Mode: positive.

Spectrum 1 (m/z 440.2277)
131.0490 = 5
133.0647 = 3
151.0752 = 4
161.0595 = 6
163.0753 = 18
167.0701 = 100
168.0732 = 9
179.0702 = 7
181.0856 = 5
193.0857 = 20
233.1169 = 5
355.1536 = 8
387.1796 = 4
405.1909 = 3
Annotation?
[M+NH4]+ of C22H30O8; best candidate, uncertain: 5,5'-Dimethoxysecoisolariciresinol, COc1cc(CC(CO)C(CO)Cc2cc(OC)c(O)c(OC)c2)cc(OC)c1O. Class: Dibenzylbutane lignans. RT 180 s.
Candidates for C22H30O8 [M+NH4]+, with the chance of each: 5,5'-Dimethoxysecoisolariciresinol, COc1cc(CC(CO)C(CO)Cc2cc(OC)c(O)c(OC)c2)cc(OC)c1O (0.52); none of these (0.48)

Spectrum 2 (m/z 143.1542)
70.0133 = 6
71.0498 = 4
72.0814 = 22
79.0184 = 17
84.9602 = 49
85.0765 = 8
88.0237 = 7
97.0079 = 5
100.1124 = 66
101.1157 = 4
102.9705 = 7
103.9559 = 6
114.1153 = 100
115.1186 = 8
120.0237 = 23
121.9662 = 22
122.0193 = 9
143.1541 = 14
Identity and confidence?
Likely formula C8H18N2 ([M+H]+, ion C8H19N2+). RT 187 s.

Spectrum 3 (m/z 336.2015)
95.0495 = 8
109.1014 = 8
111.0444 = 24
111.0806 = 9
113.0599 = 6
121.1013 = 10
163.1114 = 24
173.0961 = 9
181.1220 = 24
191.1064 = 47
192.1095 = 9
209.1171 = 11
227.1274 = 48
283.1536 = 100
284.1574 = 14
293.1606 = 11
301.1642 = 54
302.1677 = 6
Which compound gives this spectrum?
Likely formula C15H26O7 ([M+NH4]+, ion C15H30NO7+). RT 186 s.

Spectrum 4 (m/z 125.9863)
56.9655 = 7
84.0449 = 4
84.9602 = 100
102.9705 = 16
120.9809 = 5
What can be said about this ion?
Probably not a sample metabolite as such: calcium adduct ion, CaC3H4NO2+. RT 187 s.

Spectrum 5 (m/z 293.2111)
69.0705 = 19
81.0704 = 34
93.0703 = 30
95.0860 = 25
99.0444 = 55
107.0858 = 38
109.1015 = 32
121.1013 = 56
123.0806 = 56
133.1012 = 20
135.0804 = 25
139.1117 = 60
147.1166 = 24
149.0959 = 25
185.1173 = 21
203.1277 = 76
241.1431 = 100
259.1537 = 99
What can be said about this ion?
Ion formula C18H29O3+; adduct and structure open. RT 192 s.

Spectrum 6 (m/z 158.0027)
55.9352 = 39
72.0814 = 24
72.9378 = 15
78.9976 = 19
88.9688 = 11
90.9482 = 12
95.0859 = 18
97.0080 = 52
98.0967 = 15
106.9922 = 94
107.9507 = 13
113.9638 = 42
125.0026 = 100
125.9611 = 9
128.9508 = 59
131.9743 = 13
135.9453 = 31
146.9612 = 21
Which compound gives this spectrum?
Probably not a sample metabolite as such: iron adduct ion, FeC5H10O2+. A better scan would help confirm this. RT 184 s.

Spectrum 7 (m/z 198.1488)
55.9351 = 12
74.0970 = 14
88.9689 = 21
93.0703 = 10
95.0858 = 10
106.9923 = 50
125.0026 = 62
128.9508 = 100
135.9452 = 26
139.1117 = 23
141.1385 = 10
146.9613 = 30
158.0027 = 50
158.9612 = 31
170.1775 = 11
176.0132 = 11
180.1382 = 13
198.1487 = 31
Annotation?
Neutral losses: H2O to 180.1382. Best ion formula, uncertain: C11H20NO2+. A better scan would help confirm this. Some main peaks are unassigned, so the spectrum may be mixed. RT 188 s.

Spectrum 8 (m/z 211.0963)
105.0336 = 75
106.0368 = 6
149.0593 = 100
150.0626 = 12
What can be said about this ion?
Likely 2-(2-Hydroxyethoxy)ethyl benzoate, O=C(OCCOCCO)c1ccccc1 (C11H14O4, [M+H]+). Class: Benzene and substituted derivatives. RT 190 s.
Candidates for C11H14O4 [M+H]+, with the chance of each: 2-(2-Hydroxyethoxy)ethyl benzoate, O=C(OCCOCCO)c1ccccc1 (0.76); none of these (0.24)

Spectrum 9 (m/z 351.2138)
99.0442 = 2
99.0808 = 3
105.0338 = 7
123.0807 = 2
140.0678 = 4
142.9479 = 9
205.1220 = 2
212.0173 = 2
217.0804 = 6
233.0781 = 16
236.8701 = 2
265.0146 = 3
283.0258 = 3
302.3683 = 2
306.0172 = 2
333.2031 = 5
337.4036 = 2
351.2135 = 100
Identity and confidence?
Neutral losses: H2O to 333.2031. Best ion formula, uncertain: C18H32NaO5+. RT 191 s.

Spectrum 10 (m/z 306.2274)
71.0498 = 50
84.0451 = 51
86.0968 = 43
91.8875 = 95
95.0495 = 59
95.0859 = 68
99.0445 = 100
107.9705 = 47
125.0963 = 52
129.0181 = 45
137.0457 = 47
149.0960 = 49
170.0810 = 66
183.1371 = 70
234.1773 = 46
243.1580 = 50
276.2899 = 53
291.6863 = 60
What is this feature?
Best ion formula, uncertain: C15H32NO5+. A better scan would help confirm this. RT 181 s.

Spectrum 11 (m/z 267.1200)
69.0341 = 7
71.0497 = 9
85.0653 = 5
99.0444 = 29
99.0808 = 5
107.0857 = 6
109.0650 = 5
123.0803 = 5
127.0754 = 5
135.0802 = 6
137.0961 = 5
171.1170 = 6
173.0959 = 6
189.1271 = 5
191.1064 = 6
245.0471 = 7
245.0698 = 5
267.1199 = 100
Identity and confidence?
Best ion formula, uncertain: C12H20NaO5+. RT 186 s.

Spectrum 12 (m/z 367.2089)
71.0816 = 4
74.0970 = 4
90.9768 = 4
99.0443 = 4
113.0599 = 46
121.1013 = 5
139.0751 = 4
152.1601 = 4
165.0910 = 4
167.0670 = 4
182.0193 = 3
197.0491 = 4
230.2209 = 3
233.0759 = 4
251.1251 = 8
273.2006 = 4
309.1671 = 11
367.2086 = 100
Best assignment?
Best ion formula, uncertain: C18H32NaO6+. RT 188 s.

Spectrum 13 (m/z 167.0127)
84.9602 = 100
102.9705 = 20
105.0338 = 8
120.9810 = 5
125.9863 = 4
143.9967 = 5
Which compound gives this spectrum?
Reads as inorganic or metal-containing ion. RT 177 s.

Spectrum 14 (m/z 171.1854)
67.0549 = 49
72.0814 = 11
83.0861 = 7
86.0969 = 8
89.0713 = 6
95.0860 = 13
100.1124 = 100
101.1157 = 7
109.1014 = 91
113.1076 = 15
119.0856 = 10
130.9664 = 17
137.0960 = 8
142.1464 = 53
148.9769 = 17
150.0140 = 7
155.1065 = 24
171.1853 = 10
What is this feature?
Likely formula C10H22N2 ([M+H]+, ion C10H23N2+). RT 186 s.

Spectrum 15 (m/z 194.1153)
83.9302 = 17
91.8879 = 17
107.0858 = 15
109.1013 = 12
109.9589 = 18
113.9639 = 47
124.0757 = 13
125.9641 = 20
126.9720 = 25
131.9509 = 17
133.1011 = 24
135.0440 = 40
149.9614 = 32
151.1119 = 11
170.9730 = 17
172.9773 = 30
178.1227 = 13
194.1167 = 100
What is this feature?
Reads as inorganic or metal-containing ion. A better scan would help confirm this. RT 188 s.

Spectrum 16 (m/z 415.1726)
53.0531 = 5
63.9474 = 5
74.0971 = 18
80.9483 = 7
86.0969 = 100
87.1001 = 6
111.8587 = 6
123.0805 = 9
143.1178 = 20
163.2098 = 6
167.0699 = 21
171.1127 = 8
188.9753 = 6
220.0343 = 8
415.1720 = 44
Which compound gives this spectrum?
Low-mass fragments fit 143.1178 C7H15N2O+, 123.0805 C8H11O+, 86.0969 C5H12N+, 74.0971 C4H12N+. Formula: undetermined. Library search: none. RT 184 s.

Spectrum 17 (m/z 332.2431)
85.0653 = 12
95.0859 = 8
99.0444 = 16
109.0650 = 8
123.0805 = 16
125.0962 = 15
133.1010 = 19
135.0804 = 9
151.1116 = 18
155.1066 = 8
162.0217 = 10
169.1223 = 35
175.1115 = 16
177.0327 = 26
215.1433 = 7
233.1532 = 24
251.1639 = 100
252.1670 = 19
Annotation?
Likely formula C17H30O5 ([M+NH4]+, ion C17H34NO5+). RT 177 s.

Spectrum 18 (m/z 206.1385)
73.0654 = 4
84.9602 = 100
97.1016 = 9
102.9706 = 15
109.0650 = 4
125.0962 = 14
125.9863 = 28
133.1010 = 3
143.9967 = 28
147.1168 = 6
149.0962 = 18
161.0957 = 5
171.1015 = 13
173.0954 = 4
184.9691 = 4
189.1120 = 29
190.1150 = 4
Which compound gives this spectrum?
Neutral losses: NH3 to 189.1120, H2O + NH3 to 171.1015. Ion formula C9H20NO4+; adduct and structure open. Some main peaks are unassigned, so the spectrum may be mixed. RT 184 s.

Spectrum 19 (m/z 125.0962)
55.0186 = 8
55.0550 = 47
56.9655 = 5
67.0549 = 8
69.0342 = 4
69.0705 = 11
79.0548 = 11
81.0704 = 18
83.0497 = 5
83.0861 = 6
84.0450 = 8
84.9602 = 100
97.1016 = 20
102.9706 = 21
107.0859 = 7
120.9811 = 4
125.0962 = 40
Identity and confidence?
Neutral losses: CO to 97.1016, C2H6O to 79.0548. Likely formula C8H12O ([M+H]+, ion C8H13O+). RT 182 s.

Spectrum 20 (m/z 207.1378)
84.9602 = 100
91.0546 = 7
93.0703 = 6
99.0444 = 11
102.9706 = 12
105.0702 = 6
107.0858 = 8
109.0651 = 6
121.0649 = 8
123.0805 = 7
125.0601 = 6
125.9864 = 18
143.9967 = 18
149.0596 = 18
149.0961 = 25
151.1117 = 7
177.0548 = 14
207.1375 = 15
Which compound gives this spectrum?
Likely formula C13H18O2 ([M+H]+, ion C13H19O2+). Some main peaks are unassigned, so the spectrum may be mixed. RT 179 s.

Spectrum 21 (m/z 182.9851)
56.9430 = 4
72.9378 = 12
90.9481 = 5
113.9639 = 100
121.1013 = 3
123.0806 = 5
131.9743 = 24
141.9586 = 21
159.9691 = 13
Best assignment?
Reads as inorganic or metal-containing ion. RT 177 s.

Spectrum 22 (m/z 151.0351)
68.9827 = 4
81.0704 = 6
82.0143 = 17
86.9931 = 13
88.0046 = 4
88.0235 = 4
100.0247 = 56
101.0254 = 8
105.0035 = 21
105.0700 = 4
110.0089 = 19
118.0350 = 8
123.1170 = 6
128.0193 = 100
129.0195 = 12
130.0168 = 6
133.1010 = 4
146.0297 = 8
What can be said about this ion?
Probably not a sample metabolite as such: magnesium adduct ion, MgC5H7N2O2+. RT 187 s.

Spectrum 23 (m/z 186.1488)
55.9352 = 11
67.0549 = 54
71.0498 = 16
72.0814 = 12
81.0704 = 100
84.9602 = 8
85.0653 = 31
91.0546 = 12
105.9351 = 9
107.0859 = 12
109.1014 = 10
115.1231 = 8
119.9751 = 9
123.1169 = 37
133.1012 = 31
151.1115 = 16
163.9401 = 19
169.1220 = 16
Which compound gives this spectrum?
Neutral losses: NH3 to 169.1220, H2O + NH3 to 151.1115. Likely formula C10H16O2 ([M+NH4]+, ion C10H20NO2+). RT 178 s.

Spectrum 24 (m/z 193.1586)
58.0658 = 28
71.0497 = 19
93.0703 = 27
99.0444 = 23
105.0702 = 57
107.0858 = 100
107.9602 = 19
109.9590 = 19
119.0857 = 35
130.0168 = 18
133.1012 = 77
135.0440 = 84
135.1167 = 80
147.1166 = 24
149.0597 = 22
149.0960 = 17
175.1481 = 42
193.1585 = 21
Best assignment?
Neutral losses: H2O to 175.1481, C2H6O to 147.1166. Likely formula C13H20O ([M+H]+, ion C13H21O+). RT 192 s.

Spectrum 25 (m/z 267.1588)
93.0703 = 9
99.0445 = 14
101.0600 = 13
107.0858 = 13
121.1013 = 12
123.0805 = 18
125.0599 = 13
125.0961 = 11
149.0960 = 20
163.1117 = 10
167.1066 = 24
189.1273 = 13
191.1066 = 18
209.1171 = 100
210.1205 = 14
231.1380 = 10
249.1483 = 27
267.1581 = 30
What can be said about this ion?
Neutral losses: H2O to 249.1483, 2 H2O to 231.1380, C6H10O4 to 121.1013. Likely formula C15H22O4 ([M+H]+, ion C15H23O4+). RT 177 s.

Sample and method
Organism: Homo sapiens
Mass spectrometer: Q Exactive
Study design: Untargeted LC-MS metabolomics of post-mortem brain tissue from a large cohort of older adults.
Material: brain tissue
Title: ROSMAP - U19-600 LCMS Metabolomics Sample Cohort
